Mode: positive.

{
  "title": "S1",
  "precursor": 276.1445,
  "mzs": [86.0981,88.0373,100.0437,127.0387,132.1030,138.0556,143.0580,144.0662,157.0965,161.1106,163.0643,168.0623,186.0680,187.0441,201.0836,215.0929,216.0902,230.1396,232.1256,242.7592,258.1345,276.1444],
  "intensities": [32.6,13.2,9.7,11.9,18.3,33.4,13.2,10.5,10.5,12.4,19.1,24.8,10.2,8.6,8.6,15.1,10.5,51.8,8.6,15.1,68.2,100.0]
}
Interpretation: Ion formula C12H22NO6+; adduct and structure open. Eluted at 31 s.

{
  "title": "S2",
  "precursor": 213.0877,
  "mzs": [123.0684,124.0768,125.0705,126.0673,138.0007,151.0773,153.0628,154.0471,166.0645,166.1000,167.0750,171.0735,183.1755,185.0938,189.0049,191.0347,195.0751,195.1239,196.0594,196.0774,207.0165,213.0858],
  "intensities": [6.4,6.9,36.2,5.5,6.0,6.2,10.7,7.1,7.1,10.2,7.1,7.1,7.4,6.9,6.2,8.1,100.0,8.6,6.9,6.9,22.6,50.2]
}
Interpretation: Ion formula probably C9H13N2O4+. The call may need more than this one scan. Eluted at 36 s.

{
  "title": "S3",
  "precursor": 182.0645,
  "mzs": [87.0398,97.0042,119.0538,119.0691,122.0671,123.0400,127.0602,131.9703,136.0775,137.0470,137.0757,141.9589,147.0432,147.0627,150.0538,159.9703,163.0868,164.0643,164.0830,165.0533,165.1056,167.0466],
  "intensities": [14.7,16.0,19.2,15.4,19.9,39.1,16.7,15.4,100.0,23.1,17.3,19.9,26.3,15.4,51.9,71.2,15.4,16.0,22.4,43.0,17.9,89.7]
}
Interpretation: Formula: undetermined. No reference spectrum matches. Eluted at 36 s.

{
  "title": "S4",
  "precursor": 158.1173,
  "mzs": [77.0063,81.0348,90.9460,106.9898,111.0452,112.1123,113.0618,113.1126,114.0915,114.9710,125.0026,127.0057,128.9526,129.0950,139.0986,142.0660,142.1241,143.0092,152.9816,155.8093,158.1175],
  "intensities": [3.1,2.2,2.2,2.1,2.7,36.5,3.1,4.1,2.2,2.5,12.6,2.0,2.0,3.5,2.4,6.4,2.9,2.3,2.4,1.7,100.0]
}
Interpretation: Ion formula probably C8H16NO2+. Eluted at 37 s.
Annotated peaks: 112.1123 = C7H14N+ (CH2O2 lost); 114.0915 = C6H12NO+ (C2H4O lost); 158.1175 = precursor

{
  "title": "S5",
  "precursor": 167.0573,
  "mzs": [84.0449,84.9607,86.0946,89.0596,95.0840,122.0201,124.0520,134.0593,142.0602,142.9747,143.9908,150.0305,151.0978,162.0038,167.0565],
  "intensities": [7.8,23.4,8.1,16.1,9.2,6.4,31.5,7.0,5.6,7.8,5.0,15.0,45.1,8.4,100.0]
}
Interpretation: Ion C6H7N4O2+, likely [M+H]+ of C6H6N4O2; structure open. Eluted at 37 s.

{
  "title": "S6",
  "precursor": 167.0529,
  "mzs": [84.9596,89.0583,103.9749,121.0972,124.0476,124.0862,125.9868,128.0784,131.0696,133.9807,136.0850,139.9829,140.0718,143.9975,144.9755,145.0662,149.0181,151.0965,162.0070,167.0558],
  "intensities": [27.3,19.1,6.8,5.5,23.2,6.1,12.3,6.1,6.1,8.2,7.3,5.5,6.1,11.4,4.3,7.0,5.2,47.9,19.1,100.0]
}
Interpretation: Precursor loses HNCO to 124.0476. Formula: undetermined. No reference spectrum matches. Eluted at 37 s.

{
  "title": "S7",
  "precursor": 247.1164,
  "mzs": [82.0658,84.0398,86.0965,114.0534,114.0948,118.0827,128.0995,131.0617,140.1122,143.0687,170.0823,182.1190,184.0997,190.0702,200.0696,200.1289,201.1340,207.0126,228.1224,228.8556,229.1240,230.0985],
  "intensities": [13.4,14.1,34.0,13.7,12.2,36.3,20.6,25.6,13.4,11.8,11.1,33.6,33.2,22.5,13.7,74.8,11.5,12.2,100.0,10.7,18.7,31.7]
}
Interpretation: Small ions: 86.0965 C5H12N+. Commonly read as 86.0965 (leucine or isoleucine immonium), though other structures fit. Formula: undetermined. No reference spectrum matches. Eluted at 38 s.

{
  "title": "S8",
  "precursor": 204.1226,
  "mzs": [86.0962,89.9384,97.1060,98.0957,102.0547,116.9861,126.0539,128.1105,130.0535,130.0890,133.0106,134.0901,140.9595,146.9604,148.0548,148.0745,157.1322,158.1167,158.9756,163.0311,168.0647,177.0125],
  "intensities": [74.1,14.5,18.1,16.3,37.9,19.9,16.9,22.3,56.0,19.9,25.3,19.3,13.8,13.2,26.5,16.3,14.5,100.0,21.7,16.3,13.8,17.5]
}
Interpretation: Ion formula probably C9H18NO4+. Eluted at 39 s.

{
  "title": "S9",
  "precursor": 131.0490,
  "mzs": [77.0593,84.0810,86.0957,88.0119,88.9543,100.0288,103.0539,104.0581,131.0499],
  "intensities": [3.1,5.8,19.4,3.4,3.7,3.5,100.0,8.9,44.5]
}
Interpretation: Precursor loses CO to 103.0539. Small ions: 103.0539 C8H7+, 84.0810 C5H10N+. Formula: undetermined. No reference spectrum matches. Eluted at 44 s.

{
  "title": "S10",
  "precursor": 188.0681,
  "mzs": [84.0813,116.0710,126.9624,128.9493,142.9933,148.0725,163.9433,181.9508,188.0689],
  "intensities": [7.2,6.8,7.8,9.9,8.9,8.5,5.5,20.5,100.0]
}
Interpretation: Ion formula C9H11NNaO2+; adduct and structure open. This ion alone may not settle the call. Eluted at 45 s.

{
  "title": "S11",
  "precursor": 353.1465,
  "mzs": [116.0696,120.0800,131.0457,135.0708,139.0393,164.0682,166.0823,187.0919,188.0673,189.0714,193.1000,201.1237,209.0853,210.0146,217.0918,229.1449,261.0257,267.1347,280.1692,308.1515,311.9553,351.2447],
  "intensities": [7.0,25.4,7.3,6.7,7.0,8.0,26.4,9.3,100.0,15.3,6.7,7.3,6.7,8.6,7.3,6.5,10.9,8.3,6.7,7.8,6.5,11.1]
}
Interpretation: Ion formula probably C18H22N2NaO4+. A better scan would help confirm this. Eluted at 45 s.
Annotated peaks: 116.0696 = C5H10NO2+; 120.0800 = C8H10N+; 131.0457 = C4H7N2O3+; 139.0393 = C7H7O3+; 164.0682 = C7H11NNaO2+; 188.0673 = C9H11NNaO2+; 201.1237 = C9H17N2O3+

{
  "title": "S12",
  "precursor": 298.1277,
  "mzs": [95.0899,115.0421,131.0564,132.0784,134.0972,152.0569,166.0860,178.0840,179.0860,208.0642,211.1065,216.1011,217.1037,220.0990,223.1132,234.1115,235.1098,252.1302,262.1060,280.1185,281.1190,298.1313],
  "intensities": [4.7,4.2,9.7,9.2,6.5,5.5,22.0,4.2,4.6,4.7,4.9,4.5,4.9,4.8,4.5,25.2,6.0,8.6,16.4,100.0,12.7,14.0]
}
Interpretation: Ion C14H20NO6+, likely [M+H]+ of C14H19NO6; structure open. A better scan would help confirm this. Eluted at 48 s.
Annotated peaks: 134.0972 = C9H12N+; 166.0860 = C9H12NO2+; 216.1011 = C13H14NO2+ (CH6O4 lost); 234.1115 = C13H16NO3+ (CH2O2 + H2O lost); 280.1185 = C14H18NO5+ (H2O lost); 298.1313 = precursor
Possible structures for C14H19NO6 [M+H]+ (probability): O=C(O)C(Cc1ccccc1)NCC1(O)OCC(O)C1O: 20%; O=C(O)C(Cc1ccccc1)NCC(=O)C(O)C(O)CO: 9%; none of these: 71%

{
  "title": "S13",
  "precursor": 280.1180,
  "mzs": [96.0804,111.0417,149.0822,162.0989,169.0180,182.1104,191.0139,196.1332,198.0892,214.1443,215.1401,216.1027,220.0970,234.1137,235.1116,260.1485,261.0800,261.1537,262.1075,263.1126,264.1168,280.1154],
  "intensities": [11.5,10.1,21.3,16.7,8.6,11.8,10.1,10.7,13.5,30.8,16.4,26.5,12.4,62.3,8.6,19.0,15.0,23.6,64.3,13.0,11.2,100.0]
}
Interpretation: Precursor loses H2O to 262.1075, C2H4O2 to 220.0970, CH2O2 + H2O to 216.1027. Small ions: 149.0822 C7H9N4+, 96.0804 C6H10N+. Formula: undetermined. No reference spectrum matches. Eluted at 50 s.

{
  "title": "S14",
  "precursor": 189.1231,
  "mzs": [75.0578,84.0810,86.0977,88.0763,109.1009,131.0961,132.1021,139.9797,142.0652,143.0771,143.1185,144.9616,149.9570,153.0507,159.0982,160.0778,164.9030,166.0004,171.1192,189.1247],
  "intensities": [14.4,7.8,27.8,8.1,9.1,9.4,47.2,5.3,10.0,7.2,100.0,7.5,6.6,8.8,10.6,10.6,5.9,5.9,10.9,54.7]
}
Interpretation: Likely Gly-Leu, CC(C)CC(NC(=O)CN)C(=O)O or a close isomer (C8H16N2O3, [M+H]+). Likely class: Carboxylic acids and derivatives. A better scan would help confirm this. Eluted at 55 s.
Annotated peaks: 84.0810 = C5H10N+; 88.0763 = C4H10NO+; 132.1021 = C6H14NO2+ (C2H3NO lost); 143.1185 = C7H15N2O+ (CH2O2 lost); 189.1247 = precursor
Possible structures for C8H16N2O3 [M+H]+ (probability): Gly-Leu, CC(C)CC(NC(=O)CN)C(=O)O: 73%; Gly-Ile, CCC(C)C(NC(=O)CN)C(=O)O: 3%; none of these: 24%

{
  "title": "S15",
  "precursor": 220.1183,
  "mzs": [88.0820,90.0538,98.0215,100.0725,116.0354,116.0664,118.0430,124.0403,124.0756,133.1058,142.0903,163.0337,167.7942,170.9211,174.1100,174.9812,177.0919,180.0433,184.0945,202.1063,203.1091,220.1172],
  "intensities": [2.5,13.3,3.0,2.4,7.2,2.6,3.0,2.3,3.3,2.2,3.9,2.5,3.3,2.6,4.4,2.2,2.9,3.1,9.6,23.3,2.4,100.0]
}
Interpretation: Ion formula C9H18NO5+; adduct and structure open. Eluted at 57 s.

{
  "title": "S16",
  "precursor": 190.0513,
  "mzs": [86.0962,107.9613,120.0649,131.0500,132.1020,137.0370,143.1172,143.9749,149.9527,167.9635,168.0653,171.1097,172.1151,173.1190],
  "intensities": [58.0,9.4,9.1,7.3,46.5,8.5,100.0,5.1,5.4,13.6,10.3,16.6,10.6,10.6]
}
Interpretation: Small ions: 86.0962 C5H12N+. Commonly read as 86.0962 (leucine or isoleucine immonium), though other structures fit. Formula: undetermined. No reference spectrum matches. Eluted at 63 s.

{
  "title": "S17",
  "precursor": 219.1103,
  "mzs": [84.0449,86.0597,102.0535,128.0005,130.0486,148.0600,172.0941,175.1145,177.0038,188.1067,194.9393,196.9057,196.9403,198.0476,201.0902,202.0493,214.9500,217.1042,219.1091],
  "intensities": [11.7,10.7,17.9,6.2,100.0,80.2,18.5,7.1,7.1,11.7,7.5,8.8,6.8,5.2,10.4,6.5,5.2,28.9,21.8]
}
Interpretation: Small ions: 86.0597 C4H8NO+, 84.0449 C4H6NO+. Formula: undetermined. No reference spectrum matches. Eluted at 71 s.

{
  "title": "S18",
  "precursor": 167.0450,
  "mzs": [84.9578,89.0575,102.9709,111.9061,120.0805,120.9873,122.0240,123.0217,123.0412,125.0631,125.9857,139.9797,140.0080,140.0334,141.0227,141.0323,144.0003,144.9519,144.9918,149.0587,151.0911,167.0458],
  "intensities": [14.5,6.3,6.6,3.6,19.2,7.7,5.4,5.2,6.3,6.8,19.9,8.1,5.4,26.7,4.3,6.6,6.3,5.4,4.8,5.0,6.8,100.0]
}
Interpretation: Ion formula C7H7N2O3+; adduct and structure open. A better scan would help confirm this. Eluted at 75 s.

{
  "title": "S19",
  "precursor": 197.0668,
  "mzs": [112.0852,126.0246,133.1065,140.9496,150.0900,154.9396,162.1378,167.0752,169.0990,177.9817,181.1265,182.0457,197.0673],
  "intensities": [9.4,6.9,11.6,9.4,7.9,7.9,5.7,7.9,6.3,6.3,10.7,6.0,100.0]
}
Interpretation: Ion formula probably C7H9N4O3+. A better scan would help confirm this. Eluted at 97 s.

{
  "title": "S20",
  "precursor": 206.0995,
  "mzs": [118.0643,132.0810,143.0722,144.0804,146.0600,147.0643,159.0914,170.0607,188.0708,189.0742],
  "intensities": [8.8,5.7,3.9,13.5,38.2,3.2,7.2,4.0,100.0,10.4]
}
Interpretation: Small ions: 144.0804 C10H10N+, 132.0810 C9H10N+. Formula: undetermined. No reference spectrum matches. Eluted at 101 s.

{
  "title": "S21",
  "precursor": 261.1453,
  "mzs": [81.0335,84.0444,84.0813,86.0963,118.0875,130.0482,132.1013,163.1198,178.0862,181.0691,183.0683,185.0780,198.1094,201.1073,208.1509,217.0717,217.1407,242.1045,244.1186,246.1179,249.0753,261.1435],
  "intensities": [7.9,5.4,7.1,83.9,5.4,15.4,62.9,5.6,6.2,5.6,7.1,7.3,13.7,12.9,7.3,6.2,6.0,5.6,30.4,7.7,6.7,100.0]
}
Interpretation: Tentatively gamma-Glutamylleucine, CC(C)CC(NC(=O)CCC(N)C(=O)O)C(=O)O or a related isomer (C11H20N2O5, [M+H]+). Likely class: Carboxylic acids and derivatives. Eluted at 104 s.
Annotated peaks: 81.0335 = C5H5O+; 84.0444 = C4H6NO+; 84.0813 = C5H10N+; 86.0963 = C5H12N+; 132.1013 = C6H14NO2+; 178.0862 = C10H12NO2+ (CH9NO3 lost); 244.1186 = C11H18NO5+ (NH3 lost); 261.1435 = precursor
Possible structures for C11H20N2O5 [M+H]+ (probability): gamma-Glutamylleucine, CC(C)CC(NC(=O)CCC(N)C(=O)O)C(=O)O: 35%; gamma-Glu-Ile, CCC(C)C(NC(=O)CCC(N)C(=O)O)C(=O)O: 27%; 2-[[(4S)-4-amino-4-carboxybutanoyl]amino]hexanoic acid, CCCCC(NC(=O)CCC(N)C(=O)O)C(=O)O: 6%; none of these: 32%

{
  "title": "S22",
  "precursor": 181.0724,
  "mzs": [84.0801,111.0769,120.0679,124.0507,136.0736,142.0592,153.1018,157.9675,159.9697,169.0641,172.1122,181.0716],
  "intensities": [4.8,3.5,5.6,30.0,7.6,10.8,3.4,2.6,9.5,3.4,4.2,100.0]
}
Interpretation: Tentatively Theophylline, Cn1c(=O)c2[nH]cnc2n(C)c1=O (C7H8N4O2, [M+H]+). Eluted at 106 s.

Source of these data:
Organism or sample type: Homo sapiens
Mass spectrometer: maXis impact HD
Extract: 90% ethanol-water
Method: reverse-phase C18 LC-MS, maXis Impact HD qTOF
Material: stool (fecal swab)
Title: American Gut Phase 1 - Metabolomics
